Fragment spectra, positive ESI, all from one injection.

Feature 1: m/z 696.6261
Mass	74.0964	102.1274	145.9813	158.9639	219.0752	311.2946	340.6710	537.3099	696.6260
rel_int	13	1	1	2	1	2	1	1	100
assignment	C4H12N+	C6H16N+	-	-	-	C20H39O2+	-	-	C44H83NNaO3+ (precursor)
Call: A weak lead: Cer 44:3;O2, C44H83NO3, [M+Na]+. This ion alone may not settle the call. Estimated probability 0.51. The spectrum may be mixed. It comes off at 542 s. CE 21.

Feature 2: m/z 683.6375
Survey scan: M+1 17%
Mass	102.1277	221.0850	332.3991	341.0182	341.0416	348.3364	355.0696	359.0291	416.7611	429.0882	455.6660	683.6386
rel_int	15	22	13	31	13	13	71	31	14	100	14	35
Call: Likely siloxane background ion. Estimated probability 0.95. It comes off at 542 s. CE 21.

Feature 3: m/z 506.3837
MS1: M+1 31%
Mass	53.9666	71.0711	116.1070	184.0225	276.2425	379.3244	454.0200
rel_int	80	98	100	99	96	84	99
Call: Ion formula C30H52NO5+; adduct and structure open. This scan alone may not settle the call. It comes off at 543 s. CE 21.

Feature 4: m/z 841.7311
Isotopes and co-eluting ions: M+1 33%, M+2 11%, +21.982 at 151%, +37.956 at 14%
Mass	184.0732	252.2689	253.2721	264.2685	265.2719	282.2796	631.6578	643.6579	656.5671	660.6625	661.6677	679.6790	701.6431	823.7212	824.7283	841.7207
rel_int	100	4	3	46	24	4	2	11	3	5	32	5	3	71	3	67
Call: Precursor loses H2O to 823.7212, C6H12O6 to 661.6677. No confident formula. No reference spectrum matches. It comes off at 544 s. CE 21.

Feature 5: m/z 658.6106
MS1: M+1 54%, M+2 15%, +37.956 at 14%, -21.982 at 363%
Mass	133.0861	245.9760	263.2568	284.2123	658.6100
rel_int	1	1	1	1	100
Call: Ion formula C41H81NNaO3+; adduct and structure open. This ion alone may not settle the call. It comes off at 545 s. CE 21.

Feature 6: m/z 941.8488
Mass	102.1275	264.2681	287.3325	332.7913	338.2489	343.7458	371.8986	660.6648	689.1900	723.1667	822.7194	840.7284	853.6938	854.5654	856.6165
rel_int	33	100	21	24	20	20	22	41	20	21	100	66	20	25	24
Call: Probably HexCer 50:1;O2, C56H109NO8, as [M+NH4]+. It comes off at 546 s. CE 21.

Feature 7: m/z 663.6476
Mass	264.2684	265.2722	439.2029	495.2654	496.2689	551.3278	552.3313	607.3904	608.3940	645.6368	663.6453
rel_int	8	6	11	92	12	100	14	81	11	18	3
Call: Ion formula C43H84NO3+; adduct and structure open. The selected precursor is its M+1 isotope peak. The spectrum may be mixed. It comes off at 547 s. CE 21.

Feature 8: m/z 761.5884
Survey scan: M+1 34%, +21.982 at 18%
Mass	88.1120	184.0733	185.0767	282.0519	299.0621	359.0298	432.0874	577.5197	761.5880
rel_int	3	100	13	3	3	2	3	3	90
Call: Probably PC 34:1, C42H82NO8P, as [M+H]+. The selected precursor is its M+1 isotope peak. Estimated probability 0.87. It comes off at 547 s. CE 21.

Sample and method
Source: Homo sapiens; human cytomegalovirus
Acquired on: Thermo Orbitrap Exploris 240
Sample: material: cultured primary fibroblast cells; method: positive mode, reversed phase C18; strain: primary human foreskin fibroblasts (HFF); time: 72 hours post infection; treatment: HCMV infection with vehicle (water); dna synthesis inhibtor: H20 Time
Dataset: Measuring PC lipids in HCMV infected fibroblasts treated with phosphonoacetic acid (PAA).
